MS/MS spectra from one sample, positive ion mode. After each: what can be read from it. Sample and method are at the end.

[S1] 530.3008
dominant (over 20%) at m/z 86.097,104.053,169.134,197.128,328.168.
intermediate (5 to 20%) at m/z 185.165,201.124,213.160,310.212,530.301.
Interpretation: Best ion formula, uncertain: C24H44N5O6S+. Retention 262 s.

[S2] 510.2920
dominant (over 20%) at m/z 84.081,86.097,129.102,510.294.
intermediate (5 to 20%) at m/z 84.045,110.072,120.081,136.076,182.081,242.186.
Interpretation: Main product ions: 86.097 C5H12N+, 84.081 C5H10N+. Best ion formula, uncertain: C24H40N5O7+. Likely class: Polypeptides. Retention 159 s.

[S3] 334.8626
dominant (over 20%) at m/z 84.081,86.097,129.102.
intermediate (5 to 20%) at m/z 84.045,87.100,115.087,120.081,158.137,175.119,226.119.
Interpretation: Fragments with one fitting formula: 115.087 C5H11N2O+, 86.097 C5H12N+, 84.081 C5H10N+. Commonly read as 86.097 (leucine or isoleucine immonium), 84.081 (lysine or pipecolate immonium), though other structures fit. No confident formula. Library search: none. Retention 197 s.

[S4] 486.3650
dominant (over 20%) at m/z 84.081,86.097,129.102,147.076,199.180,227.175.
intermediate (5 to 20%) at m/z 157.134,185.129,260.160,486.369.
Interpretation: Fragments: 260.160 C11H22N3O4+, 227.175 C12H23N2O2+, 199.180 C11H23N2O+, 147.076 C5H11N2O3+, 86.097 C5H12N+, 84.081 C5H10N+. Likely formula C24H47N5O5 ([M+H]+, ion C24H48N5O5+). Retention 257 s.

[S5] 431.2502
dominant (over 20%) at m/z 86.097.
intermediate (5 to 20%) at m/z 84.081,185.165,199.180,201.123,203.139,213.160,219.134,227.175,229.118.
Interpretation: Likely formula C19H34N4O7 ([M+H]+, ion C19H35N4O7+). Likely class: Polypeptides. This scan alone may not settle the call. Retention 219 s.

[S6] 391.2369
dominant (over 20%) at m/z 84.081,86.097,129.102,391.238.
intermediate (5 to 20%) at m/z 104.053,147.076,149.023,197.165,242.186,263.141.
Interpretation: Tentatively Leu-Lys-Met, CSCCC(NC(=O)C(CCCCN)NC(=O)C(N)CC(C)C)C(=O)O or a related isomer (C17H34N4O4S, [M+H]+). Likely class: Polypeptides. Retention 127 s.

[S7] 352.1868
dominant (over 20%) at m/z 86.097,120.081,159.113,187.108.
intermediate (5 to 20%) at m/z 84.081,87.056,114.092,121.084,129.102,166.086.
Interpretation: Likely formula C17H25N3O5 ([M+H]+, ion C17H26N3O5+). Likely class: Polypeptides. Retention 225 s.
Candidates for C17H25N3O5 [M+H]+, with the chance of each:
- Ser-Val-Phe, CC(C)C(NC(=O)C(N)CO)C(=O)NC(Cc1ccccc1)C(=O)O 0.24
- Val-Ser-Phe, CC(C)C(N)C(=O)NC(CO)C(=O)NC(Cc1ccccc1)C(=O)O 0.04
- not listed 0.72

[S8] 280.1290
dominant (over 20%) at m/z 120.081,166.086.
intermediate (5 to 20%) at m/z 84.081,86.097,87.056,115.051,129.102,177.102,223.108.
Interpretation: Likely Gly-Gly-Phe, NCC(=O)NCC(=O)NC(Cc1ccccc1)C(=O)O or a close isomer (C13H17N3O4, [M+H]+). Likely class: Carboxylic acids and derivatives. Retention 143 s.
Candidates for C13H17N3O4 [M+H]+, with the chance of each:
- Gly-Gly-Phe, NCC(=O)NCC(=O)NC(Cc1ccccc1)C(=O)O 0.73
- not listed 0.27

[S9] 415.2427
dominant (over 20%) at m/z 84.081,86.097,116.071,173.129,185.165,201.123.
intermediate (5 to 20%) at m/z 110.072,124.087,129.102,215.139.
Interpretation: Fragments with one fitting formula: 173.129 C8H17N2O2+, 116.071 C5H10NO2+, 86.097 C5H12N+. Commonly read as 86.097 (leucine or isoleucine immonium), though other structures fit. Formula candidates: C20H35N2O7+ (81% of fragment height). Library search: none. Retention 189 s.

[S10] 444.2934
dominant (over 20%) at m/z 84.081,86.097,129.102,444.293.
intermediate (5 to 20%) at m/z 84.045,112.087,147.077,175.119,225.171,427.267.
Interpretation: Mass differences fit NH3 to 427.267. Fragments with one fitting formula: 112.087 C5H10N3+, 86.097 C5H12N+, 84.081 C5H10N+. Commonly read as 86.097 (leucine or isoleucine immonium), 84.081 (lysine or pipecolate immonium), though other structures fit. No confident formula. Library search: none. Retention 116 s.

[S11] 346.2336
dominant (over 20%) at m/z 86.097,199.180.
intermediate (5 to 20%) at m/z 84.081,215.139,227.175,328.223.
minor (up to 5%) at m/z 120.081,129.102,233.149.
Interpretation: Assigned ions: 328.223 C16H30N3O4+, 227.175 C12H23N2O2+, 215.139 C10H19N2O3+, 199.180 C11H23N2O+, 86.097 C5H12N+, 84.081 C5H10N+. Tentatively Leu-Leu-Thr, CC(C)CC(N)C(=O)NC(CC(C)C)C(=O)NC(C(=O)O)C(C)O or a related isomer (C16H31N3O5, [M+H]+). Likely class: Polypeptides. Retention 177 s.

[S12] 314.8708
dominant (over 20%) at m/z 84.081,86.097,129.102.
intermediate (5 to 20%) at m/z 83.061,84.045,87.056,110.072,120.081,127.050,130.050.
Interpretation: Fragments with one fitting formula: 86.097 C5H12N+, 84.081 C5H10N+, 84.045 C4H6NO+. Commonly read as 86.097 (leucine or isoleucine immonium), 84.081 (lysine or pipecolate immonium), though other structures fit. No confident formula. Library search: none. Retention 182 s.

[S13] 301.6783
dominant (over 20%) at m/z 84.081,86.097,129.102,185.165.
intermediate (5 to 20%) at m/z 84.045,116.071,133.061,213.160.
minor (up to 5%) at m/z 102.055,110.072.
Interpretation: Fragments with one fitting formula: 86.097 C5H12N+, 84.081 C5H10N+, 84.045 C4H6NO+. Commonly read as 86.097 (leucine or isoleucine immonium), 84.081 (lysine or pipecolate immonium), though other structures fit. No confident formula. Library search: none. Retention 98 s.

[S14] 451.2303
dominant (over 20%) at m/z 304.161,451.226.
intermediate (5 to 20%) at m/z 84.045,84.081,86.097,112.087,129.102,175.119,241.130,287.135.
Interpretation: Fragments with one fitting formula: 112.087 C5H10N3+, 86.097 C5H12N+, 84.081 C5H10N+. Commonly read as 86.097 (leucine or isoleucine immonium), 84.081 (lysine or pipecolate immonium), though other structures fit. Formula candidates: C20H31N6O6+ (96% of fragment height). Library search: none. Retention 115 s.

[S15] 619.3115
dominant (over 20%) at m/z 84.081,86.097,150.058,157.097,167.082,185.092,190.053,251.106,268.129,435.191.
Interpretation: Fragments with one fitting formula: 167.082 C8H11N2O2+, 157.097 C7H13N2O2+, 86.097 C5H12N+. Commonly read as 86.097 (leucine or isoleucine immonium), though other structures fit. Formula candidates: C26H47N6O9S+ (100% of fragment height). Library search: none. Retention 198 s.

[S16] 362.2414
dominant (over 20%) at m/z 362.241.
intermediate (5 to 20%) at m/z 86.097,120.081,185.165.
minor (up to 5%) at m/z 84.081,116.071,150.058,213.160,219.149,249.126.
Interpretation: Best ion formula, uncertain: C18H33N3NaO3+. This ion alone may not settle the call. Retention 223 s.

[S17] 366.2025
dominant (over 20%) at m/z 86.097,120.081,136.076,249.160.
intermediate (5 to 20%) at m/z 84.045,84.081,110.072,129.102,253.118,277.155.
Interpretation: Assigned ions: 136.076 C8H10NO+, 86.097 C5H12N+. Tentatively Tyr-Leu-Ala, CC(C)CC(NC(=O)C(N)Cc1ccc(O)cc1)C(=O)NC(C)C(=O)O or a related isomer (C18H27N3O5, [M+H]+). Retention 155 s.
Candidates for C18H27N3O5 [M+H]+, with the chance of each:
- Tyr-Leu-Ala, CC(C)CC(NC(=O)C(N)Cc1ccc(O)cc1)C(=O)NC(C)C(=O)O 0.08
- Tyr-Ile-Ala, CCC(C)C(NC(=O)C(N)Cc1ccc(O)cc1)C(=O)NC(C)C(=O)O 0.03
- not listed 0.89

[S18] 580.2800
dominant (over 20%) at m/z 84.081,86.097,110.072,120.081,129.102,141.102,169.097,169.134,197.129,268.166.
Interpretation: Fragments with one fitting formula: 169.097 C8H13N2O2+, 86.097 C5H12N+, 84.081 C5H10N+. Commonly read as 86.097 (leucine or isoleucine immonium), 84.081 (lysine or pipecolate immonium), though other structures fit. Formula candidates: C35H38N3O5+ (88% of fragment height). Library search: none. Retention 236 s.

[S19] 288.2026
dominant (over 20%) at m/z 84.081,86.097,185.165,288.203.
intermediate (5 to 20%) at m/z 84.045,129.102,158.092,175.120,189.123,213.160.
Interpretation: Fragment formulas: 213.160 C11H21N2O2+, 189.123 C8H17N2O3+, 185.165 C10H21N2O+, 175.120 C6H15N4O2+, 86.097 C5H12N+, 84.081 C5H10N+. Likely isoleucylarginine, CCC(C)C(N)C(=O)NC(CCCN=C(N)N)C(=O)O or a close isomer (C12H25N5O3, [M+H]+). Likely class: Carboxylic acids and derivatives. Retention 102 s.
Candidates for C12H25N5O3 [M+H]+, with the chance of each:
- LR dipeptide, CC(C)CC(N)C(=O)NC(CCCN=C(N)N)C(=O)O 0.24
- isoleucylarginine, CCC(C)C(N)C(=O)NC(CCCN=C(N)N)C(=O)O 0.13
- not listed 0.63

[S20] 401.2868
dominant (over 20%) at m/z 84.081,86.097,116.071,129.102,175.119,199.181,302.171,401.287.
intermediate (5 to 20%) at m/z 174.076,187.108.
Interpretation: Peaks explained: 199.181 C11H23N2O+, 175.119 C6H15N4O2+, 86.097 C5H12N+, 84.081 C5H10N+. Likely leucylisoleucylarginine, CCC(C)C(NC(=O)C(N)CC(C)C)C(=O)NC(CCCN=C(N)N)C(=O)O or a close isomer (C18H36N6O4, [M+H]+). Likely class: Polypeptides. Retention 82 s.

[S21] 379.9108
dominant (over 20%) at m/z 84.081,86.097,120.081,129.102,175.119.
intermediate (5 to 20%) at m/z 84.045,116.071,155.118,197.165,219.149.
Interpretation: Fragments with one fitting formula: 116.071 C5H10NO2+, 86.097 C5H12N+, 84.081 C5H10N+. Commonly read as 86.097 (leucine or isoleucine immonium), 84.081 (lysine or pipecolate immonium), though other structures fit. No confident formula. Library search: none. Retention 157 s.

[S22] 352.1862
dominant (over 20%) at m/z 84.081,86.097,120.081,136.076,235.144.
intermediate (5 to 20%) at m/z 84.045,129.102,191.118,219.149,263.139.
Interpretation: Tentatively Tyr-Val-Ala, CC(NC(=O)C(NC(=O)C(N)Cc1ccc(O)cc1)C(C)C)C(=O)O or a related isomer (C17H25N3O5, [M+H]+). Retention 117 s.
Candidates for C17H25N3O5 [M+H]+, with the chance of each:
- Tyr-Val-Ala, CC(NC(=O)C(NC(=O)C(N)Cc1ccc(O)cc1)C(C)C)C(=O)O 0.13
- Tyr-Ala-Val, CC(NC(=O)C(N)Cc1ccc(O)cc1)C(=O)NC(C(=O)O)C(C)C 0.12
- Val-Tyr-Ala, CC(NC(=O)C(Cc1ccc(O)cc1)NC(=O)C(N)C(C)C)C(=O)O 0.03
- not listed 0.72

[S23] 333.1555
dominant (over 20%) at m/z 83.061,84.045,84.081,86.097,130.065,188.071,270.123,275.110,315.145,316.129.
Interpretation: Mass differences fit NH3 to 316.129, H2O to 315.145. Fragments: 315.145 C16H19N4O3+, 188.071 C11H10NO2+, 130.065 C9H8N+. Tentatively Glutaminyl-tryptophan, NC(=O)CCC(N)C(=O)NC(Cc1c[nH]c2ccccc12)C(=O)O or a related isomer (C16H20N4O4, [M+H]+). Likely class: Carboxylic acids and derivatives. Retention 180 s.
Candidates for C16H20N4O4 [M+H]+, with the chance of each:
- Glutaminyl-tryptophan, NC(=O)CCC(N)C(=O)NC(Cc1c[nH]c2ccccc12)C(=O)O 0.64
- NC(=O)C(N)CCC(=O)NC(Cc1c[nH]c2ccccc12)C(=O)O 0.04
- not listed 0.32

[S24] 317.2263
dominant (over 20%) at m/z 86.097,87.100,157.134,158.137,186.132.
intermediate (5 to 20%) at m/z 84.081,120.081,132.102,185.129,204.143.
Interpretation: Likely formula C15H29N3O4 ([M+H]+, ion C15H30N3O4+). The selected precursor is its M+1 isotope peak. Retention 240 s.

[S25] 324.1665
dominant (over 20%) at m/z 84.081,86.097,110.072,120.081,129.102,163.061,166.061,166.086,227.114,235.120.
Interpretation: Likely formula C14H21N5O4 ([M+H]+, ion C14H22N5O4+). Retention 129 s.
Candidates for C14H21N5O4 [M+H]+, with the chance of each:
- CC(NC(=O)C(Cc1cnc[nH]1)NC(=O)C1CCCN1)C(=O)O 0.38
- CC(NC(=O)C1CCCN1C(=O)C(N)Cc1cnc[nH]1)C(=O)O 0.04
- not listed 0.58

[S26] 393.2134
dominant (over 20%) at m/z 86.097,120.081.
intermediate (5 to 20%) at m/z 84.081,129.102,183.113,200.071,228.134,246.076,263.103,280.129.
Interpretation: Tentatively Leu-Asn-Phe, CC(C)CC(N)C(=O)NC(CC(N)=O)C(=O)NC(Cc1ccccc1)C(=O)O or a related isomer (C19H28N4O5, [M+H]+). Likely class: Polypeptides. Retention 249 s.
Candidates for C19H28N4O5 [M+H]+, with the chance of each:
- Leu-Asn-Phe, CC(C)CC(N)C(=O)NC(CC(N)=O)C(=O)NC(Cc1ccccc1)C(=O)O 0.30
- Ile-Asn-Phe, CCC(C)C(N)C(=O)NC(CC(N)=O)C(=O)NC(Cc1ccccc1)C(=O)O 0.10
- not listed 0.60

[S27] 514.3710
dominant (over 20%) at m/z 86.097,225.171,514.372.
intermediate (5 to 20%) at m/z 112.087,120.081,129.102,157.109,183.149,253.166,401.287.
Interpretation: Likely formula C24H47N7O5 ([M+H]+, ion C24H48N7O5+). Likely class: Polypeptides. Retention 263 s.

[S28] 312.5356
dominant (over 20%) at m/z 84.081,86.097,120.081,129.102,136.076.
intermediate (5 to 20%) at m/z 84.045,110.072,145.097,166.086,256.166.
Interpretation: Fragments with one fitting formula: 110.072 C5H8N3+, 86.097 C5H12N+, 84.081 C5H10N+. Commonly read as 110.072 (histidine immonium), 86.097 (leucine or isoleucine immonium), 84.081 (lysine or pipecolate immonium), though other structures fit. No confident formula. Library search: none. Retention 197 s.

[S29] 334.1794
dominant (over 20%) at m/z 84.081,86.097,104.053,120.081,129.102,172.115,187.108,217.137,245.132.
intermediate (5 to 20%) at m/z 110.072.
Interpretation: Fragments: 217.137 C10H21N2OS+, 172.115 C9H18NS+, 104.053 C4H10NS+, 86.097 C5H12N+. Tentatively Met-Leu-Ala, CSCCC(N)C(=O)NC(CC(C)C)C(=O)NC(C)C(=O)O or a related isomer (C14H27N3O4S, [M+H]+). Retention 166 s.
Candidates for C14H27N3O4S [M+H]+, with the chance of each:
- Met-Leu-Ala, CSCCC(N)C(=O)NC(CC(C)C)C(=O)NC(C)C(=O)O 0.07
- Met-Ile-Ala, CCC(C)C(NC(=O)C(N)CCSC)C(=O)NC(C)C(=O)O 0.07
- not listed 0.86

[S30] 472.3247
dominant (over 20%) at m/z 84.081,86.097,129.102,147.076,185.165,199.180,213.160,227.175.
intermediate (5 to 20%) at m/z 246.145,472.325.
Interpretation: Fragments with one fitting formula: 147.076 C5H11N2O3+, 86.097 C5H12N+, 84.081 C5H10N+. Commonly read as 86.097 (leucine or isoleucine immonium), 84.081 (lysine or pipecolate immonium), though other structures fit. No confident formula. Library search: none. Retention 216 s.

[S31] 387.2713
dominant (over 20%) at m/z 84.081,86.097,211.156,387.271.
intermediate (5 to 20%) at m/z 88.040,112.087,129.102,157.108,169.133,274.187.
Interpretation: Tentatively isoleucylvalylarginine, CCC(C)C(N)C(=O)NC(C(=O)NC(CCCN=C(N)N)C(=O)O)C(C)C or a related isomer (C17H34N6O4, [M+H]+). Likely class: Polypeptides. Retention 118 s.

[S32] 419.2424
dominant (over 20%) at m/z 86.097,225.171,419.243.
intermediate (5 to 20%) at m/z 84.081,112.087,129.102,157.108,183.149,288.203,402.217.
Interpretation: Mass differences fit NH3 to 402.217. Fragments with one fitting formula: 157.108 C6H13N4O+, 112.087 C5H10N3+, 86.097 C5H12N+. Commonly read as 86.097 (leucine or isoleucine immonium), though other structures fit. Formula candidates: C17H35N6O4S+ (100% of fragment height). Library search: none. Retention 121 s.

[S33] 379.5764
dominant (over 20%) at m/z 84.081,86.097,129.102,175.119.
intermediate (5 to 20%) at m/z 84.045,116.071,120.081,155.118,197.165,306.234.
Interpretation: Fragments with one fitting formula: 116.071 C5H10NO2+, 86.097 C5H12N+, 84.081 C5H10N+. Commonly read as 86.097 (leucine or isoleucine immonium), 84.081 (lysine or pipecolate immonium), though other structures fit. No confident formula. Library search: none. Retention 157 s.

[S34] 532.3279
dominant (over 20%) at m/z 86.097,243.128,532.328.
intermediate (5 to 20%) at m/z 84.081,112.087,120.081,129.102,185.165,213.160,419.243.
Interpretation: Fragments with one fitting formula: 112.087 C5H10N3+, 86.097 C5H12N+, 84.081 C5H10N+. Commonly read as 86.097 (leucine or isoleucine immonium), 84.081 (lysine or pipecolate immonium), though other structures fit. No confident formula. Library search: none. Retention 246 s.

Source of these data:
Source given for the study: Lingulodinium
MS platform: Q Exactive
Study design: Environmental metabolomics of seawater dissolved organic matter and sea spray aerosol collected during a spring dinoflagellate red tide at a coastal pier. Samples were taken on successive days to follow changes over the bloom.
Method: positive mode
Setting: coastal pier, red tide bloom
Material: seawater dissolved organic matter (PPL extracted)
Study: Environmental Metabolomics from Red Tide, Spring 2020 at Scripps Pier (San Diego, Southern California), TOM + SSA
